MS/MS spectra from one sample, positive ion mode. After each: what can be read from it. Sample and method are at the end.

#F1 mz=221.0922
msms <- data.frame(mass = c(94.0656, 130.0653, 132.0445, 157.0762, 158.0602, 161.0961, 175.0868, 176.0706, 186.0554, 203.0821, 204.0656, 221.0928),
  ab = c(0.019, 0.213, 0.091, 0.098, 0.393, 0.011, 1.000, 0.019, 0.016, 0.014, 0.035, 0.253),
  label = c(NA, "C9H8N+ (C2H5NO3 lost)", "C8H6NO+ (C3H7NO2 lost)", "C10H9N2+ (CH2O2 + H2O lost)", "C10H8NO+ (CH5NO2 lost)", NA, "C10H11N2O+ (CH2O2 lost)", NA, NA, NA, NA, "C11H13N2O3+ (precursor)"))
-> Tentatively Oxindolylalanine, NC(CC1C(=O)Nc2ccccc21)C(=O)O (C11H12N2O3, [M+H]+). Class: Indoles and derivatives. tR 1.4 min.
Possible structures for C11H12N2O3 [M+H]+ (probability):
Oxindolylalanine, NC(CC1C(=O)Nc2ccccc21)C(=O)O 0.64
O=C(O)C1CC2c3ccccc3NOC2N1 0.04
2-(3-amino-2-oxo-3,4-dihydro-1H-quinolin-4-yl)acetic acid, NC1C(=O)Nc2ccccc2C1CC(=O)O 0.04
O=C(O)C1CC2(O)c3ccccc3NC2N1 0.03
other 0.25

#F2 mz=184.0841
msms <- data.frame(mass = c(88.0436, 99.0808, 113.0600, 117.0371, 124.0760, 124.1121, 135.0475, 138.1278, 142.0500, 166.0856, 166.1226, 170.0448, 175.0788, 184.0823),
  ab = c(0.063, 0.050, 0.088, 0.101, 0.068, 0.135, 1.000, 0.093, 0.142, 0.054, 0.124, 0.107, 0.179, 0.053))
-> Low-mass fragments fit 142.0500 C6H8NO3+, 124.0760 C7H10NO+, 113.0600 C6H9O2+. tR 1.4 min.

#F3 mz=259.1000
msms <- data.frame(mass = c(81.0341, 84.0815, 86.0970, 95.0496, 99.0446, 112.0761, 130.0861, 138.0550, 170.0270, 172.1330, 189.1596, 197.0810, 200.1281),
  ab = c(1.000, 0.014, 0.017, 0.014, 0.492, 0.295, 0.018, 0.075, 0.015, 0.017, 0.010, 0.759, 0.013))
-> Low-mass fragments fit 99.0446 C5H7O2+, 81.0341 C5H5O+. tR 1.4 min.

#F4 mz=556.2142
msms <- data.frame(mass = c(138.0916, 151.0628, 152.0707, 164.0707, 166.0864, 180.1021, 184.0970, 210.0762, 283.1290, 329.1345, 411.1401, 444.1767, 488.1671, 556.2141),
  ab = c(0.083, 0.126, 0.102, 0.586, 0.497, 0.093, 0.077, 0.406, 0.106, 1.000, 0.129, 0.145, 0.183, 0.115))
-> Formula candidates: C24H34N3O12+ (100% of fragment height). Low-mass fragments fit 152.0707 C8H10NO2+, 138.0916 C8H12NO+. tR 1.4 min.

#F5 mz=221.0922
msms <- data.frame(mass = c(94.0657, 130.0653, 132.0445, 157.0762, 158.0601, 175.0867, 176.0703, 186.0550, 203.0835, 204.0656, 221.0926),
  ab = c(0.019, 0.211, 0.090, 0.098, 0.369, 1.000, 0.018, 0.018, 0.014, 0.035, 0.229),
  label = c(NA, "C9H8N+ (C2H5NO3 lost)", "C8H6NO+ (C3H7NO2 lost)", "C10H9N2+ (CH2O2 + H2O lost)", "C10H8NO+ (CH5NO2 lost)", "C10H11N2O+ (CH2O2 lost)", NA, NA, NA, NA, "C11H13N2O3+ (precursor)"))
-> Tentatively Oxindolylalanine, NC(CC1C(=O)Nc2ccccc21)C(=O)O (C11H12N2O3, [M+H]+). tR 1.5 min.
Possible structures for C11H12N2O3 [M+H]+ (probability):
Oxindolylalanine, NC(CC1C(=O)Nc2ccccc21)C(=O)O 0.64
O=C(O)C1CC2c3ccccc3NOC2N1 0.04
2-(3-amino-2-oxo-3,4-dihydro-1H-quinolin-4-yl)acetic acid, NC1C(=O)Nc2ccccc2C1CC(=O)O 0.04
O=C(O)C1CC2(O)c3ccccc3NC2N1 0.03
other 0.25

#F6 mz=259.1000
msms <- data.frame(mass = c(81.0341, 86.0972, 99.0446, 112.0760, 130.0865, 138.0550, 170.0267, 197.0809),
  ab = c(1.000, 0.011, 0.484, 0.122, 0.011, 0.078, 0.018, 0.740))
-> Low-mass fragments fit 99.0446 C5H7O2+, 81.0341 C5H5O+. tR 1.5 min.

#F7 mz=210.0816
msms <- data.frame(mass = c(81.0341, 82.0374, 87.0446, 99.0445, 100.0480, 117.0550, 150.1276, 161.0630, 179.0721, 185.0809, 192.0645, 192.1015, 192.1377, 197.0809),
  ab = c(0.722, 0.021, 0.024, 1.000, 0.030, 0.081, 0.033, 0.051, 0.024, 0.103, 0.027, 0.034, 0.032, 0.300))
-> Low-mass fragments fit 117.0550 C5H9O3+. tR 1.5 min.

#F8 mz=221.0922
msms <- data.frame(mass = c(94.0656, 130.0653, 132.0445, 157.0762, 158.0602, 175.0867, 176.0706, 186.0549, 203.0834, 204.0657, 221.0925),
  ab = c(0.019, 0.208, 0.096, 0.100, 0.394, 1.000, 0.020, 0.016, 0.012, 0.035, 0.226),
  label = c(NA, "C9H8N+ (C2H5NO3 lost)", "C8H6NO+ (C3H7NO2 lost)", "C10H9N2+ (CH2O2 + H2O lost)", "C10H8NO+ (CH5NO2 lost)", "C10H11N2O+ (CH2O2 lost)", NA, NA, NA, NA, "C11H13N2O3+ (precursor)"))
-> Tentatively Oxindolylalanine, NC(CC1C(=O)Nc2ccccc21)C(=O)O (C11H12N2O3, [M+H]+). tR 1.6 min.
Possible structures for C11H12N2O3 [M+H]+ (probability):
Oxindolylalanine, NC(CC1C(=O)Nc2ccccc21)C(=O)O 0.64
O=C(O)C1CC2c3ccccc3NOC2N1 0.04
2-(3-amino-2-oxo-3,4-dihydro-1H-quinolin-4-yl)acetic acid, NC1C(=O)Nc2ccccc2C1CC(=O)O 0.04
O=C(O)C1CC2(O)c3ccccc3NC2N1 0.03
other 0.25

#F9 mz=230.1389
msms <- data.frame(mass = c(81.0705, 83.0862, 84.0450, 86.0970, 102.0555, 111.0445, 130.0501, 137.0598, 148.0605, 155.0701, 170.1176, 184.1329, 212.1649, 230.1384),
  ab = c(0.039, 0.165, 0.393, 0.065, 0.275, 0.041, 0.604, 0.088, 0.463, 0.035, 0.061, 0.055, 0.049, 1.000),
  label = c("C6H9+", "C6H11+ (piece *C1CCCCC1)", "C4H6NO+", "C5H12N+", "C4H8NO2+", "C6H7O2+", "C5H8NO3+", "C8H9O2+ (C3H11NO2 lost)", "C5H10NO4+ (piece *NC(CCC(=O)O)C(=O)O)", "C8H11O3+ (C3H9NO lost)", "C9H16NO2+ (piece *CC(NC1CCCCC1)C(=O)O)", "C10H18NO2+ (CH2O2 lost)", NA, "C11H20NO4+ (precursor)"))
-> [M+H]+ of C11H19NO4, probably 2-(cyclohexylamino)pentanedioic acid, O=C(O)CCC(NC1CCCCC1)C(=O)O. tR 1.6 min.
Possible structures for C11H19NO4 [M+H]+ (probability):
2-(cyclohexylamino)pentanedioic acid, O=C(O)CCC(NC1CCCCC1)C(=O)O 0.72
other 0.28

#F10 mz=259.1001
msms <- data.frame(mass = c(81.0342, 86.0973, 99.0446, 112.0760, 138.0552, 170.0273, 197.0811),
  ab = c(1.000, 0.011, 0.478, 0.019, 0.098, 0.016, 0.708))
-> Low-mass fragments fit 99.0446 C5H7O2+. tR 1.6 min.

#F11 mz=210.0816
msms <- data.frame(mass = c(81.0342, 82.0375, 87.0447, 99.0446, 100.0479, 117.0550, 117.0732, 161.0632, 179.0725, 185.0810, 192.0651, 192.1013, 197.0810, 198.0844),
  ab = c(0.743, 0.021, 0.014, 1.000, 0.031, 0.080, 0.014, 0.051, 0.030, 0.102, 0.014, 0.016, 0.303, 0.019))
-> Low-mass fragments fit 117.0550 C5H9O3+. tR 1.6 min.

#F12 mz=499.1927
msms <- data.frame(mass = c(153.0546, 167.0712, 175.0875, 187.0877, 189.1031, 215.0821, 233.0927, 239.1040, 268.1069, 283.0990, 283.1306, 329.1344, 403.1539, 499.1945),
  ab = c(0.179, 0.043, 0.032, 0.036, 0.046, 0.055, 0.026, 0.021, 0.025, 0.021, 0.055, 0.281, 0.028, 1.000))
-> Mass differences fit C12H20O10 to 175.0875. Low-mass fragments fit 153.0546 C8H9O3+. tR 1.7 min.

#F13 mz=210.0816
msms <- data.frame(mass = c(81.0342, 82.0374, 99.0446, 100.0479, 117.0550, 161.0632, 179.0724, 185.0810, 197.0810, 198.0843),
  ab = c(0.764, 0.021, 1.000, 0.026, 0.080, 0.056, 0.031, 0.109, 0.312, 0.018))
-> Low-mass fragments fit 117.0550 C5H9O3+. tR 1.7 min.

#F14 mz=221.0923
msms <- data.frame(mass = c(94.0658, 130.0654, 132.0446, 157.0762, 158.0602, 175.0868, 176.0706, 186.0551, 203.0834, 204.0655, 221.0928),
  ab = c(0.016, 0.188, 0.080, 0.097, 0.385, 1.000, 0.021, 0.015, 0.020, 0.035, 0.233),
  label = c(NA, "C9H8N+ (C2H5NO3 lost)", "C8H6NO+ (C3H7NO2 lost)", "C10H9N2+ (CH2O2 + H2O lost)", "C10H8NO+ (CH5NO2 lost)", "C10H11N2O+ (CH2O2 lost)", NA, NA, NA, NA, "C11H13N2O3+ (precursor)"))
-> Tentatively Oxindolylalanine, NC(CC1C(=O)Nc2ccccc21)C(=O)O (C11H12N2O3, [M+H]+). Class: Indoles and derivatives. tR 1.8 min.
Possible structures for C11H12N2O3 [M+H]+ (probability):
Oxindolylalanine, NC(CC1C(=O)Nc2ccccc21)C(=O)O 0.64
O=C(O)C1CC2c3ccccc3NOC2N1 0.04
2-(3-amino-2-oxo-3,4-dihydro-1H-quinolin-4-yl)acetic acid, NC1C(=O)Nc2ccccc2C1CC(=O)O 0.04
O=C(O)C1CC2(O)c3ccccc3NC2N1 0.03
other 0.25

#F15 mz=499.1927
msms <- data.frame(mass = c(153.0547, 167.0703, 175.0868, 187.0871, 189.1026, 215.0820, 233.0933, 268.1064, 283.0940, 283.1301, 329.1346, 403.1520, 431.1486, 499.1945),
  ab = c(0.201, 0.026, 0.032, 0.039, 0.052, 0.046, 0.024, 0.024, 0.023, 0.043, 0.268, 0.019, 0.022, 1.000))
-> Formula candidates: C22H31N2O11+ (89% of fragment height). If right, neutral C22H30N2O11, [M+H]+. If C22H31N2O11+: assigned ions: 403.1520 C20H23N2O7+, 329.1346 C14H21N2O7+, 283.1301 C13H19N2O5+, 283.0940 C12H15N2O6+, 233.0933 C12H13N2O3+, 215.0820 C12H11N2O2+, 189.1026 C11H13N2O+, 187.0871 C11H11N2O+, 175.0868 C10H11N2O+, 167.0703 C9H11O3+, 153.0547 C8H9O3+. Mass differences fit C12H20O10 to 175.0868. tR 1.8 min.

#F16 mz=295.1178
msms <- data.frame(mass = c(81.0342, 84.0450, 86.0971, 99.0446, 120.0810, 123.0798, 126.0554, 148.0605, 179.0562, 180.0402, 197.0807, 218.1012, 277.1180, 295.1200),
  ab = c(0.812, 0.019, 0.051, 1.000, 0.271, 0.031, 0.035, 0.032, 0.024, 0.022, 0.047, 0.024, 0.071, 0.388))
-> Low-mass fragments fit 120.0810 C8H10N+, 99.0446 C5H7O2+, 86.0971 C5H12N+. Possible markers: 120.0810 (phenylalanine immonium). tR 1.8 min.

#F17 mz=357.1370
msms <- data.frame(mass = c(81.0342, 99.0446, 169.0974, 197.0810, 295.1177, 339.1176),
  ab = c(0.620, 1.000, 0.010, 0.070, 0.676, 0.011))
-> Formula candidates: C17H25O6S+ (93% of fragment height). If right, neutral C17H24O6S, [M+H]+. If C17H25O6S+: main product ions: 295.1177 C15H19O6+, 197.0810 C10H13O4+, 99.0446 C5H7O2+, 81.0342 C5H5O+. tR 1.9 min.

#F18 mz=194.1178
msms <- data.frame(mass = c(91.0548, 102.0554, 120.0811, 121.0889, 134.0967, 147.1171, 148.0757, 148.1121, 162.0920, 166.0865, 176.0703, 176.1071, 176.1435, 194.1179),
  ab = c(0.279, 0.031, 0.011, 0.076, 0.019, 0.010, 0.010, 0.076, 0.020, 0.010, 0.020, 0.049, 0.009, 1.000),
  label = c("C7H7+", "C4H8NO2+ (C7H8 lost)", NA, "C8H11N+•", "C9H12N+ (C2H4O2 lost)", NA, NA, "C10H14N+ (CH2O2 lost)", "C10H12NO+ (CH4O lost)", NA, NA, "C11H14NO+ (H2O lost)", NA, "C11H16NO2+ (precursor)"))
-> C11H16NO2+; most likely C11H15NO2 as [M+H]+. No structure assigned. This scan alone may not settle the call. tR 1.9 min.

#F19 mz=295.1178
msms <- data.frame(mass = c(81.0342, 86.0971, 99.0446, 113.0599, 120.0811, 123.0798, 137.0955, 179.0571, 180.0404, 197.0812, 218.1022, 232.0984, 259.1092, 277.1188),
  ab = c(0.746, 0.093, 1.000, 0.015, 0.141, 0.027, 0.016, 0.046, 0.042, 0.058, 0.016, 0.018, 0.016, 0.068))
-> Low-mass fragments fit 120.0811 C8H10N+, 99.0446 C5H7O2+, 86.0971 C5H12N+. tR 1.9 min.

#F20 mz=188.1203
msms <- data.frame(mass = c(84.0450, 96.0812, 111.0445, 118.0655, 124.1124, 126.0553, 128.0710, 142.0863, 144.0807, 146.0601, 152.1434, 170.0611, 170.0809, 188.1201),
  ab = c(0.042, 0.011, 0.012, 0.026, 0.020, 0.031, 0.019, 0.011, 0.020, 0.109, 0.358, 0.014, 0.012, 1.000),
  label = c(NA, NA, NA, NA, "C8H14N+ (C2H5Cl lost)", NA, NA, NA, NA, NA, "C10H18N+ (HCl lost)", NA, NA, "C10H19ClN+ (precursor)"))
-> Tentatively 1-(chloromethyl)-2,3,4,6,7,8,9,9a-octahydro-1H-quinolizine, ClCC1CCCN2CCCCC12 (C10H18ClN, [M+H]+). tR 2.0 min.
Possible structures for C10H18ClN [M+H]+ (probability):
1-(chloromethyl)-2,3,4,6,7,8,9,9a-octahydro-1H-quinolizine, ClCC1CCCN2CCCCC12 0.62
other 0.38

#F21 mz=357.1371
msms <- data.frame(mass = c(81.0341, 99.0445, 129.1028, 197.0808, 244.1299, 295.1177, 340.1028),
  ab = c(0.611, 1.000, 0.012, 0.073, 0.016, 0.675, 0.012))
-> Formula candidates: C17H25O6S+ (89% of fragment height). If right, neutral C17H24O6S, [M+H]+. If C17H25O6S+: peaks explained: 295.1177 C15H19O6+, 197.0808 C10H13O4+, 99.0445 C5H7O2+, 81.0341 C5H5O+. tR 2.0 min.

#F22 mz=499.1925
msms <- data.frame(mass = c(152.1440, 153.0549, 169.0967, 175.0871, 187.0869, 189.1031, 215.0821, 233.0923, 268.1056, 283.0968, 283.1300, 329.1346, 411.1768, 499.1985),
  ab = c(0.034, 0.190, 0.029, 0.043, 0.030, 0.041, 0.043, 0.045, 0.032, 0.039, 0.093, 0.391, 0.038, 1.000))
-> Mass differences fit C12H20O10 to 175.0871. Low-mass fragments fit 153.0549 C8H9O3+, 152.1440 C10H18N+. tR 2.0 min.

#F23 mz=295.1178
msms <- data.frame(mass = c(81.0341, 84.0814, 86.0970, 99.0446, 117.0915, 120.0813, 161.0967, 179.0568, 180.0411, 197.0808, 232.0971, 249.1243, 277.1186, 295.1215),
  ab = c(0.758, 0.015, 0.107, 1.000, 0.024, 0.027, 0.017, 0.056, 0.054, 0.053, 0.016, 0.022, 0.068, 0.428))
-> Low-mass fragments fit 99.0446 C5H7O2+, 86.0970 C5H12N+, 81.0341 C5H5O+. tR 2.0 min.

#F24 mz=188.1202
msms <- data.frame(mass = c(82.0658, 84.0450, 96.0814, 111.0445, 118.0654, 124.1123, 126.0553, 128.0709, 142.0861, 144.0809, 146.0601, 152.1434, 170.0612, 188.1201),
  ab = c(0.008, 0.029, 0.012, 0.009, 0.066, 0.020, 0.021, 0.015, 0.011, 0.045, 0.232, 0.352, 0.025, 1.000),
  label = c(NA, NA, NA, NA, NA, "C8H14N+ (C2H5Cl lost)", NA, NA, NA, NA, NA, "C10H18N+ (HCl lost)", NA, "C10H19ClN+ (precursor)"))
-> Tentatively 1-(chloromethyl)-2,3,4,6,7,8,9,9a-octahydro-1H-quinolizine, ClCC1CCCN2CCCCC12 (C10H18ClN, [M+H]+). tR 2.1 min.
Possible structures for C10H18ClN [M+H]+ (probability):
1-(chloromethyl)-2,3,4,6,7,8,9,9a-octahydro-1H-quinolizine, ClCC1CCCN2CCCCC12 0.63
other 0.37

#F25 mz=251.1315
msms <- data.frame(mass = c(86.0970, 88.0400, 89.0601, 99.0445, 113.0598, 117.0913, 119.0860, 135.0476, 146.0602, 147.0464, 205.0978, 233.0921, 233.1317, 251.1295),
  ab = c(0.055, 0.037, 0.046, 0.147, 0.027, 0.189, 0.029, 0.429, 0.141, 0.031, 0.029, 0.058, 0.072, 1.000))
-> Low-mass fragments fit 119.0860 C9H11+, 117.0913 C6H13O2+, 89.0601 C4H9O2+, 86.0970 C5H12N+. tR 2.1 min.

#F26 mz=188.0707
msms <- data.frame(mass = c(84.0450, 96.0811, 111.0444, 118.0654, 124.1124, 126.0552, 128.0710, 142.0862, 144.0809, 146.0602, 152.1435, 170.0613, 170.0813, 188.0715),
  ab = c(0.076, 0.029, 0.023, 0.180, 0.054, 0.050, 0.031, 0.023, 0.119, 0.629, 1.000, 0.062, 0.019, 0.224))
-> Composition C11H10NO2+; not identified further. tR 2.1 min.

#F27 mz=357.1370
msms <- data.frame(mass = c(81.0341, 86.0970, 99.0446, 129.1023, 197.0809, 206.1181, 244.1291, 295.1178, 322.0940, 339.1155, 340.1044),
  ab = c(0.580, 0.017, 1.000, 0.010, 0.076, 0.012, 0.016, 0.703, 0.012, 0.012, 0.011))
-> Formula candidates: C17H25O6S+ (82% of fragment height). If right, neutral C17H24O6S, [M+H]+. If C17H25O6S+: main product ions: 295.1178 C15H19O6+, 197.0809 C10H13O4+, 99.0446 C5H7O2+, 81.0341 C5H5O+. tR 2.1 min.

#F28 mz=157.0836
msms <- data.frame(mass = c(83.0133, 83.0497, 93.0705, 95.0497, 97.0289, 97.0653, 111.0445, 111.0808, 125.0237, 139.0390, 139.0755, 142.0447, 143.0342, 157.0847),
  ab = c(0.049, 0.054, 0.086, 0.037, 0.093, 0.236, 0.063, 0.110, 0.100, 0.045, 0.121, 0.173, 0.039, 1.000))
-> Low-mass fragments fit 111.0445 C6H7O2+, 97.0289 C5H5O2+, 83.0497 C5H7O+, 83.0133 C4H3O2+. tR 2.1 min.

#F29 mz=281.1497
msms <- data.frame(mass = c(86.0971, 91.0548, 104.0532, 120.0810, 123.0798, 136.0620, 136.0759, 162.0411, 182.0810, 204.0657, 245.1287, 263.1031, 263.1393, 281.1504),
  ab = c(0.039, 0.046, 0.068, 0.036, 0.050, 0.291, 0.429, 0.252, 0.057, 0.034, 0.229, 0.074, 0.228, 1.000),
  label = c("C5H12N+", "C7H7+", NA, "C8H10N+", "C8H11O+", NA, "C8H10NO+", NA, "C9H12NO3+ (C5H9NO lost)", "C11H10NO3+ (C3H11NO lost)", "C14H17N2O2+ (2 H2O lost)", NA, "C14H19N2O3+ (H2O lost)", "C14H21N2O4+ (precursor)"))
-> C14H21N2O4+; most likely C14H20N2O4 as [M+H]+. No structure assigned. This scan alone may not settle the call. tR 2.1 min.

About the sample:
Source given for the study: environmental samples
Instrument: Q Exactive
Study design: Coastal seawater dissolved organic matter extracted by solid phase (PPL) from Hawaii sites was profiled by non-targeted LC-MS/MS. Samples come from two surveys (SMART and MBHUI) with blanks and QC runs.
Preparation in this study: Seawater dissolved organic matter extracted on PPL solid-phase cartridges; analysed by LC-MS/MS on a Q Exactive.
Run details: material: seawater dissolved organic matter (PPL extract); extract: PPL solid phase extraction; setting: coastal survey (SMART)
Data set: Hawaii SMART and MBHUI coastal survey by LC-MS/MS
